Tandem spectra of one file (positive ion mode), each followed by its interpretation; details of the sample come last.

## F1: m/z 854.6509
149.0233 / 100 C8H5O3+; 85.1017 / 45 C6H13+; 127.1481 / 11 C9H19+; 275.1642 / 7 C17H23O3+; 419.3156 / 7 C26H43O4+; 293.1743 / 7 C17H25O4+; 167.0338 / 5 C8H7O4+
-> C52H88NO8+; most likely C26H42O4 as [2M+NH4]+. No structure assigned. Likely class: Benzene and substituted derivatives. Another ion of the same compound would help confirm this. Observed at 6.6 min.

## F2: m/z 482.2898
147.1167 / 100 C11H15+; 121.0649 / 76 C8H9O+; 105.0702 / 50 C8H9+; 91.0547 / 46 C7H7+; 441.2965 / 44; 93.0703 / 38 C7H9+; 138.1277 / 36 C9H16N+; 149.0599 / 36 C9H9O2+; 330.2097 / 27 C20H28NO3+; 151.0752 / 25 C9H11O2+
-> Best ion formula, uncertain: C29H40NO5+. Observed at 6.3 min.

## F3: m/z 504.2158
139.0388 / 100 C7H7O3+; 171.0652 / 75 C8H11O4+; 162.0525 / 51; 121.1012 / 49 C9H13+; 144.0290 / 28 C5H6NO4+; 310.1773 / 23; 244.1325 / 20 C15H18NO2+; 100.0396 / 19 C4H6NO2+; 111.0443 / 17 C6H7O2+; 352.1882 / 17
-> Best ion formula, uncertain: C26H34NO9+. Observed at 6.1 min.
Structure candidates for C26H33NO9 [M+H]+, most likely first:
- Antibiotic BU-2313 B, COC(=O)C1C(C)OC2(C)CC(=O)C3OC12OC(C(C)C=C(C)C=CC(O)=C1C(=O)CNC1=O)C3C (0.17)
- COC(=O)C1C(C)OC2C(C)C(=O)C3OC21OC(C(C)C=C(C)C=CC(O)=C1C(=O)CNC1=O)C3C (0.15)
- COC(=O)C(C)C1OC12CC(=O)C1OC2(C)OC(C(C)C=C(C)C=CC(=O)C2=C(O)NCC2=O)C1C (0.05)
- not listed (0.63)

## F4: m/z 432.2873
432.2894 / 100 C29H38NO2+ precursor; 138.1277 / 29 C9H16N+; 89.0601 / 21; 93.0704 / 16 C7H9+; 133.0861 / 15; 364.2639 / 14 C25H34NO+ (loss of C4H4O); 362.2101 / 14 C24H28NO2+ (loss of C5H10); 169.1014 / 12 C13H13+; 157.1009 / 11 C12H13+; 79.0546 / 11 C6H7+
-> Best ion formula, uncertain: C29H38NO2+. Another ion of the same compound would help confirm this. Observed at 6.6 min.

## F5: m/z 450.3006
121.0649 / 100 C8H9O+; 93.0703 / 85 C7H9+; 138.1276 / 84 C9H16N+; 432.2891 / 44 C29H38NO2+ (loss of H2O); 450.3024 / 37 C29H40NO3+ precursor; 131.0855 / 33 C10H11+; 105.0703 / 33 C8H9+; 302.2482 / 33 C20H32NO+; 149.0597 / 33 C9H9O2+; 91.0548 / 30 C7H7+
-> C29H40NO3+; most likely C29H39NO3 as [M+H]+. No structure assigned. Observed at 6.7 min.
Structure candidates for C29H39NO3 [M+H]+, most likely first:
- heronamide C, CCCC=CC=CCC1CC=CC=C(C)C=CC=CC(O)C(O)C=C(C)C=CC=CC(=O)N1 (0.39)
- CCCC=CC=CCC1C=CC=C(C)C=CC=CCC(O)C(O)C=C(C)C=CC=CC(=O)N1 (0.09)
- not listed (0.52)

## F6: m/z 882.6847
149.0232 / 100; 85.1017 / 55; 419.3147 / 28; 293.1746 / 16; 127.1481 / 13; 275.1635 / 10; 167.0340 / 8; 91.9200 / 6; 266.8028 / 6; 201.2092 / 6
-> Small ions: 127.1481 C9H19+, 85.1017 C6H13+. Observed at 6.4 min.

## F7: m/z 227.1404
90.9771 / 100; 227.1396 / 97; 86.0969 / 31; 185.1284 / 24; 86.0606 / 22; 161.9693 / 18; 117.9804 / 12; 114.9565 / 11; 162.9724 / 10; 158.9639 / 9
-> Ion formula C11H19N2O3+; adduct and structure open. Observed at 6.2 min.

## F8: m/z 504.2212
139.0389 / 100 C7H7O3+; 171.0651 / 70 C8H11O4+; 121.1013 / 47 C9H13+; 144.0290 / 29 C5H6NO4+; 428.1700 / 19 C23H26NO7+ (loss of C3H8O2); 244.1327 / 19 C15H18NO2+; 272.1277 / 16 C16H18NO3+; 111.0443 / 16 C6H7O2+; 207.0652 / 15 C11H11O4+; 100.0396 / 15 C4H6NO2+
-> C26H34NO9+; most likely C26H33NO9 as [M+H]+. No structure assigned. Observed at 6.3 min.
Structure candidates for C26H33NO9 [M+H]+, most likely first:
- Antibiotic BU-2313 B, COC(=O)C1C(C)OC2(C)CC(=O)C3OC12OC(C(C)C=C(C)C=CC(O)=C1C(=O)CNC1=O)C3C (0.17)
- COC(=O)C1C(C)OC2C(C)C(=O)C3OC21OC(C(C)C=C(C)C=CC(O)=C1C(=O)CNC1=O)C3C (0.15)
- COC(=O)C(C)C1OC12CC(=O)C1OC2(C)OC(C(C)C=C(C)C=CC(=O)C2=C(O)NCC2=O)C1C (0.05)
- not listed (0.63)

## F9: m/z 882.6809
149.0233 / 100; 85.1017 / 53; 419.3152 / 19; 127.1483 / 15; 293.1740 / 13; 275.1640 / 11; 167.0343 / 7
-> Small ions: 127.1483 C9H19+, 85.1017 C6H13+. Observed at 6.6 min.

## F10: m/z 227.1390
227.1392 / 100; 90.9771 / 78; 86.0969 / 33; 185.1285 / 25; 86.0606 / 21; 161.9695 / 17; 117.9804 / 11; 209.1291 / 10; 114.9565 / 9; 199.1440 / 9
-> Ion formula C11H19N2O3+; adduct and structure open. Observed at 6.4 min.

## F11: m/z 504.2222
139.0389 / 100 C7H7O3+; 171.0650 / 64 C8H11O4+; 121.1013 / 49 C9H13+; 144.0290 / 28 C5H6NO4+; 207.0651 / 17 C11H11O4+; 101.0600 / 16 C5H9O2+; 244.1328 / 16 C15H18NO2+; 428.1693 / 16 C23H26NO7+ (loss of C3H8O2); 111.0442 / 15 C6H7O2+; 272.1277 / 15 C16H18NO3+
-> C26H34NO9+; most likely C26H33NO9 as [M+H]+. No structure assigned. Observed at 6.4 min.
Structure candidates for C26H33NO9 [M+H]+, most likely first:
- Antibiotic BU-2313 B, COC(=O)C1C(C)OC2(C)CC(=O)C3OC12OC(C(C)C=C(C)C=CC(O)=C1C(=O)CNC1=O)C3C (0.17)
- COC(=O)C1C(C)OC2C(C)C(=O)C3OC21OC(C(C)C=C(C)C=CC(O)=C1C(=O)CNC1=O)C3C (0.15)
- COC(=O)C(C)C1OC12CC(=O)C1OC2(C)OC(C(C)C=C(C)C=CC(=O)C2=C(O)NCC2=O)C1C (0.05)
- not listed (0.63)

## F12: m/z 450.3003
121.0649 / 100 C8H9O+; 93.0703 / 85 C7H9+; 138.1277 / 51 C9H16N+; 149.0597 / 42 C9H9O2+; 91.0547 / 34 C7H7+; 302.2474 / 33 C20H32NO+; 183.1167 / 27 C14H15+; 105.0702 / 27 C8H9+; 133.1011 / 27 C10H13+; 145.1011 / 26 C11H13+
-> C29H40NO3+; most likely C29H39NO3 as [M+H]+. No structure assigned. Observed at 6.6 min.
Structure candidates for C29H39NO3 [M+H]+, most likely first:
- heronamide C, CCCC=CC=CCC1CC=CC=C(C)C=CC=CC(O)C(O)C=C(C)C=CC=CC(=O)N1 (0.39)
- CCCC=CC=CCC1C=CC=C(C)C=CC=CCC(O)C(O)C=C(C)C=CC=CC(=O)N1 (0.09)
- not listed (0.52)

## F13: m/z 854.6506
149.0233 / 100 C8H5O3+; 85.1017 / 46 C6H13+; 127.1479 / 12 C9H19+; 419.3161 / 8 C26H43O4+; 293.1759 / 6 C17H25O4+; 275.1646 / 6 C17H23O3+; 167.0346 / 6 C8H7O4+; 418.3335 / 2; 165.9666 / 2; 302.3673 / 2
-> C52H88NO8+; most likely C26H42O4 as [2M+NH4]+. No structure assigned. Likely class: Benzene and substituted derivatives. Another ion of the same compound would help confirm this. Observed at 6.7 min.

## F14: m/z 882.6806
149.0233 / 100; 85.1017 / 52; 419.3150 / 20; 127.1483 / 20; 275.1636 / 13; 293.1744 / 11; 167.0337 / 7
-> Small ions: 127.1483 C9H19+, 85.1017 C6H13+. Observed at 6.6 min.

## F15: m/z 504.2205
139.0388 / 100 C7H7O3+; 171.0649 / 64 C8H11O4+; 121.1013 / 49 C9H13+; 162.0524 / 46; 144.0291 / 28 C5H6NO4+; 310.1774 / 22; 244.1327 / 22 C15H18NO2+; 272.1282 / 18 C16H18NO3+; 428.1695 / 16 C23H26NO7+ (loss of C3H8O2); 100.0397 / 15 C4H6NO2+
-> Best ion formula, uncertain: C26H34NO9+. Observed at 6.2 min.
Structure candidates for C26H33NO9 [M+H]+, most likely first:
- Antibiotic BU-2313 B, COC(=O)C1C(C)OC2(C)CC(=O)C3OC12OC(C(C)C=C(C)C=CC(O)=C1C(=O)CNC1=O)C3C (0.17)
- COC(=O)C1C(C)OC2C(C)C(=O)C3OC21OC(C(C)C=C(C)C=CC(O)=C1C(=O)CNC1=O)C3C (0.15)
- COC(=O)C(C)C1OC12CC(=O)C1OC2(C)OC(C(C)C=C(C)C=CC(=O)C2=C(O)NCC2=O)C1C (0.05)
- not listed (0.63)

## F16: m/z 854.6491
149.0233 / 100 C8H5O3+; 85.1017 / 54 C6H13+; 127.1482 / 13 C9H19+; 293.1744 / 9 C17H25O4+; 419.3156 / 7 C26H43O4+; 167.0340 / 6 C8H7O4+; 275.1644 / 6 C17H23O3+
-> C52H88NO8+; most likely C26H42O4 as [2M+NH4]+. No structure assigned. Likely class: Benzene and substituted derivatives. Another ion of the same compound would help confirm this. Observed at 6.5 min.

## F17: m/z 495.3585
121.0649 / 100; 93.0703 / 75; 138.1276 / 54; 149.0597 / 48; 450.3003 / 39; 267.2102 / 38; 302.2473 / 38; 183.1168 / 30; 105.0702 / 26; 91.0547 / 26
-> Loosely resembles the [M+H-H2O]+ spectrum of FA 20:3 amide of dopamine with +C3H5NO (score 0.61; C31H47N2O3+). Candidate ion formulas, none certain: C31H47N2O3+ (100% of fragment height). Losses from the precursor: C2H7N to 450.3003. Observed at 6.5 min.

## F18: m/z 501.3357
466.2984 / 100 C26H44NO4S+ (loss of H2O + NH3); 126.0220 / 40 C2H8NO3S+; 341.2834 / 17; 323.2734 / 14; 135.1171 / 4 C10H15+; 149.1330 / 4 C11H17+; 121.1014 / 3; 304.6716 / 3; 81.0706 / 3; 208.0641 / 3
-> [M+NH4]+ of C26H45NO5S, probably Taurolithocholic acid, CC(CCC(=O)NCCS(=O)(=O)O)C1CCC2C3CCC4CC(O)CCC4(C)C3CCC12C. Observed at 6.5 min.
Structure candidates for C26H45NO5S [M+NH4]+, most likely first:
- Taurolithocholic acid, CC(CCC(=O)NCCS(=O)(=O)O)C1CCC2C3CCC4CC(O)CCC4(C)C3CCC12C (0.73)
- not listed (0.27)

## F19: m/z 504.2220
139.0390 / 100 C7H7O3+; 171.0652 / 69 C8H11O4+; 121.1013 / 57 C9H13+; 144.0294 / 31 C5H6NO4+; 428.1706 / 21 C23H26NO7+ (loss of C3H8O2); 244.1328 / 19 C15H18NO2+; 222.1129 / 18 C12H16NO3+; 89.0601 / 17 C4H9O2+; 407.3352 / 16; 111.0444 / 15 C6H7O2+
-> C26H34NO9+; most likely C26H33NO9 as [M+H]+. No structure assigned. Observed at 6.5 min.
Structure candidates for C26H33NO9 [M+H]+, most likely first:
- Antibiotic BU-2313 B, COC(=O)C1C(C)OC2(C)CC(=O)C3OC12OC(C(C)C=C(C)C=CC(O)=C1C(=O)CNC1=O)C3C (0.17)
- COC(=O)C1C(C)OC2C(C)C(=O)C3OC21OC(C(C)C=C(C)C=CC(O)=C1C(=O)CNC1=O)C3C (0.15)
- COC(=O)C(C)C1OC12CC(=O)C1OC2(C)OC(C(C)C=C(C)C=CC(=O)C2=C(O)NCC2=O)C1C (0.05)
- not listed (0.63)

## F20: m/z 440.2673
198.9906 / 100 C4H7O7S+; 180.9800 / 38 C4H5O6S+; 99.0080 / 34 C4H3O3+; 101.0236 / 11 C4H5O3+; 117.0183 / 5 C4H5O4+; 113.1323 / 4; 330.4093 / 2
-> Likely Docusate, CCCCC(CC)COC(=O)CC(C(=O)OCC(CC)CCCC)S(=O)(=O)O or a close isomer (C20H38O7S, [M+NH4]+). Observed at 6.2 min.
Structure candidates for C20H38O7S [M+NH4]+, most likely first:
- Docusate, CCCCC(CC)COC(=O)CC(C(=O)OCC(CC)CCCC)S(=O)(=O)O (0.33)
- 1,4-di(octan-3-yloxy)-1,4-dioxobutane-2-sulfonic acid, CCCCCC(CC)OC(=O)CC(C(=O)OC(CC)CCCCC)S(=O)(=O)O (0.04)
- 1,4-dioctoxy-1,4-dioxobutane-2-sulfonic acid, CCCCCCCCOC(=O)CC(C(=O)OCCCCCCCC)S(=O)(=O)O (0.03)
- not listed (0.60)

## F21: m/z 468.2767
130.0499 / 100 C5H8NO3+; 287.2361 / 19 C20H31O+; 269.2261 / 18 C20H29+; 123.1170 / 14 C9H15+; 84.0449 / 13 C4H6NO+; 468.2755 / 8 C25H42NO5S+ precursor; 187.1485 / 7 C14H19+; 122.0273 / 7 C3H8NO2S+; 95.0860 / 6 C7H11+; 164.0374 / 5 C5H10NO3S+
-> Best ion formula, uncertain: C25H42NO5S+. Observed at 6.7 min.
Structure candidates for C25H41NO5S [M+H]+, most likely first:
- Cyslabdan, C=CC(C)=CCC1C2(C)CCCC(C)(C)C2CC(O)C1(O)CSCC(NC(C)=O)C(=O)O (0.40)
- not listed (0.60)

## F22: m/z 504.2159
139.0389 / 100 C7H7O3+; 171.0651 / 61 C8H11O4+; 121.1013 / 48 C9H13+; 162.0525 / 45; 144.0291 / 31 C5H6NO4+; 310.1773 / 22; 244.1327 / 21 C15H18NO2+; 111.0444 / 17 C6H7O2+; 100.0397 / 16 C4H6NO2+; 101.0601 / 16 C5H9O2+
-> Best ion formula, uncertain: C26H34NO9+. Observed at 6.2 min.
Structure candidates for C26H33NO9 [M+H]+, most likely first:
- Antibiotic BU-2313 B, COC(=O)C1C(C)OC2(C)CC(=O)C3OC12OC(C(C)C=C(C)C=CC(O)=C1C(=O)CNC1=O)C3C (0.17)
- COC(=O)C1C(C)OC2C(C)C(=O)C3OC21OC(C(C)C=C(C)C=CC(O)=C1C(=O)CNC1=O)C3C (0.15)
- COC(=O)C(C)C1OC12CC(=O)C1OC2(C)OC(C(C)C=C(C)C=CC(=O)C2=C(O)NCC2=O)C1C (0.05)
- not listed (0.63)

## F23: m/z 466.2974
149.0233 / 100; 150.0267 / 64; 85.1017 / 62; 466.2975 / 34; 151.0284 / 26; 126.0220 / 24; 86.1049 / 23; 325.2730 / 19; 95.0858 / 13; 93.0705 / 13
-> Small ions: 85.1017 C6H13+. Observed at 6.5 min.

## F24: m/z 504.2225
139.0389 / 100 C7H7O3+; 171.0654 / 65 C8H11O4+; 121.1014 / 50 C9H13+; 144.0291 / 24 C5H6NO4+; 407.3349 / 23; 89.0601 / 21 C4H9O2+; 100.0397 / 19 C4H6NO2+; 244.1331 / 18 C15H18NO2+; 101.0601 / 18 C5H9O2+; 272.1279 / 17 C16H18NO3+
-> Best ion formula, uncertain: C26H34NO9+. Observed at 6.6 min.
Structure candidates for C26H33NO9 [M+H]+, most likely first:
- Antibiotic BU-2313 B, COC(=O)C1C(C)OC2(C)CC(=O)C3OC12OC(C(C)C=C(C)C=CC(O)=C1C(=O)CNC1=O)C3C (0.17)
- COC(=O)C1C(C)OC2C(C)C(=O)C3OC21OC(C(C)C=C(C)C=CC(O)=C1C(=O)CNC1=O)C3C (0.15)
- COC(=O)C(C)C1OC12CC(=O)C1OC2(C)OC(C(C)C=C(C)C=CC(=O)C2=C(O)NCC2=O)C1C (0.05)
- not listed (0.63)

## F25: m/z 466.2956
356.1854 / 100 C21H26NO4+; 466.2949 / 81 C29H40NO4+ precursor; 138.1274 / 22 C9H16N+; 105.0700 / 17 C8H9+; 206.1178 / 17 C12H16NO2+; 93.0702 / 17 C7H9+; 86.0605 / 15 C4H8NO+; 131.0857 / 15 C10H11+; 121.0648 / 13 C8H9O+; 109.0648 / 12 C7H9O+
-> Best ion formula, uncertain: C29H40NO4+. Observed at 6.1 min.
Structure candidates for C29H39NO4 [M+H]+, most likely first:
- Heronamide A, CCCC=CC=CCC1CC(O)C2C3C(C)=CC4C=CC(O)C(O)C4C(C)=CC=CC3C(=O)N12 (0.09)
- Nivelactam B, CCCC=CC=CCC1CC(O)C(O)C2C(C)=CC3C=CC4OC4C3C(C)=CC=CC2C(=O)N1 (0.05)
- not listed (0.86)

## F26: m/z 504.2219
139.0389 / 100 C7H7O3+; 171.0651 / 64 C8H11O4+; 121.1014 / 49 C9H13+; 144.0291 / 24 C5H6NO4+; 244.1331 / 20 C15H18NO2+; 101.0601 / 19 C5H9O2+; 100.0397 / 18 C4H6NO2+; 272.1279 / 15 C16H18NO3+; 111.0442 / 15 C6H7O2+; 262.1445 / 14 C15H20NO3+
-> C26H34NO9+; most likely C26H33NO9 as [M+H]+. No structure assigned. Observed at 6.5 min.
Structure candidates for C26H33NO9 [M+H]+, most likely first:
- Antibiotic BU-2313 B, COC(=O)C1C(C)OC2(C)CC(=O)C3OC12OC(C(C)C=C(C)C=CC(O)=C1C(=O)CNC1=O)C3C (0.17)
- COC(=O)C1C(C)OC2C(C)C(=O)C3OC21OC(C(C)C=C(C)C=CC(O)=C1C(=O)CNC1=O)C3C (0.15)
- COC(=O)C(C)C1OC12CC(=O)C1OC2(C)OC(C(C)C=C(C)C=CC(=O)C2=C(O)NCC2=O)C1C (0.05)
- not listed (0.63)

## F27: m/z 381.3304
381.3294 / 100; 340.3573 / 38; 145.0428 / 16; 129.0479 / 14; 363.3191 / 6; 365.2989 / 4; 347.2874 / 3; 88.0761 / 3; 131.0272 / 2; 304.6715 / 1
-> Losses from the precursor: H2O to 363.3191. Small ions: 88.0761 C4H10NO+. Observed at 6.7 min.

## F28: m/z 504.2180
139.0389 / 100 C7H7O3+; 171.0650 / 69 C8H11O4+; 121.1013 / 49 C9H13+; 162.0525 / 35; 144.0292 / 27 C5H6NO4+; 244.1324 / 22 C15H18NO2+; 310.1774 / 19; 100.0396 / 18 C4H6NO2+; 207.0656 / 16 C11H11O4+; 101.0601 / 16 C5H9O2+
-> Best ion formula, uncertain: C26H34NO9+. Observed at 6.2 min.
Structure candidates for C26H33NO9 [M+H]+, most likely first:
- Antibiotic BU-2313 B, COC(=O)C1C(C)OC2(C)CC(=O)C3OC12OC(C(C)C=C(C)C=CC(O)=C1C(=O)CNC1=O)C3C (0.17)
- COC(=O)C1C(C)OC2C(C)C(=O)C3OC21OC(C(C)C=C(C)C=CC(O)=C1C(=O)CNC1=O)C3C (0.15)
- COC(=O)C(C)C1OC12CC(=O)C1OC2(C)OC(C(C)C=C(C)C=CC(=O)C2=C(O)NCC2=O)C1C (0.05)
- not listed (0.63)

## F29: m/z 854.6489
149.0233 / 100 C8H5O3+; 85.1017 / 51 C6H13+; 127.1481 / 11 C9H19+; 293.1739 / 8 C17H25O4+; 275.1643 / 8 C17H23O3+; 167.0342 / 7 C8H7O4+; 419.3138 / 7 C26H43O4+; 304.6736 / 3; 304.7022 / 3; 304.7307 / 2
-> [2M+NH4]+ of C26H42O4; a weak lead is Diisononyl phthalate, CC(C)CCCCCCOC(=O)c1ccccc1C(=O)OCCCCCCC(C)C or something close to it. Likely class: Benzene and substituted derivatives. Another ion of the same compound would help confirm this. Observed at 6.4 min.

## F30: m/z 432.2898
432.2893 / 100 C29H38NO2+ precursor; 138.1278 / 27 C9H16N+; 93.0703 / 18 C7H9+; 362.2100 / 16 C24H28NO2+ (loss of C5H10); 364.2623 / 12 C25H34NO+ (loss of C4H4O); 391.2278 / 11; 119.0854 / 11 C9H11+; 121.0651 / 11 C8H9O+; 279.1378 / 11 C19H19O2+; 89.0602 / 11
-> Best ion formula, uncertain: C29H38NO2+. Observed at 6.6 min.

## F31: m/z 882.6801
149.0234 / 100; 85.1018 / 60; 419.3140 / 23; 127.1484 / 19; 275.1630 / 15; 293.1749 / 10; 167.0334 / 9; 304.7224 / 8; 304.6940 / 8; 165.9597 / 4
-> Small ions: 127.1484 C9H19+, 85.1018 C6H13+. Observed at 6.4 min.

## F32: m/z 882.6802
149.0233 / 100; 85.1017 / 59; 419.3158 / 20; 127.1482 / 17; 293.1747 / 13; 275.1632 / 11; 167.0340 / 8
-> Small ions: 127.1482 C9H19+, 85.1017 C6H13+. Observed at 6.5 min.

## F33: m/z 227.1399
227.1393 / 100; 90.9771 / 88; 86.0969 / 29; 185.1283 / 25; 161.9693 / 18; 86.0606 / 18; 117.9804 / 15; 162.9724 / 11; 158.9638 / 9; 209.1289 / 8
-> Ion formula C11H19N2O3+; adduct and structure open. Observed at 6.3 min.

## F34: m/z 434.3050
138.1277 / 100 C9H16N+; 93.0703 / 56 C7H9+; 105.0702 / 51 C8H9+; 434.3049 / 51 C29H40NO2+ precursor; 81.0704 / 47 C6H9+; 107.0858 / 40 C8H11+; 79.0548 / 38 C6H7+; 131.0856 / 35 C10H11+; 143.0855 / 33 C11H11+; 95.0859 / 33 C7H11+
-> Best ion formula, uncertain: C29H40NO2+. Observed at 6.7 min.

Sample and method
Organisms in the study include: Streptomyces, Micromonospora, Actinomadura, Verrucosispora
Acquired on: Q Exactive
Study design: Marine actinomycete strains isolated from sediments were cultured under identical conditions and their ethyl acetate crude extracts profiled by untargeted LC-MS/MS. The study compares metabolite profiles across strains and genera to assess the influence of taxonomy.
Extract: ethyl acetate
Material: bacterial culture crude extract
Method: Q Exactive, C18, positive mode
Strain: PTE-026
Time: 7 days
Medium: medium A1
Dataset: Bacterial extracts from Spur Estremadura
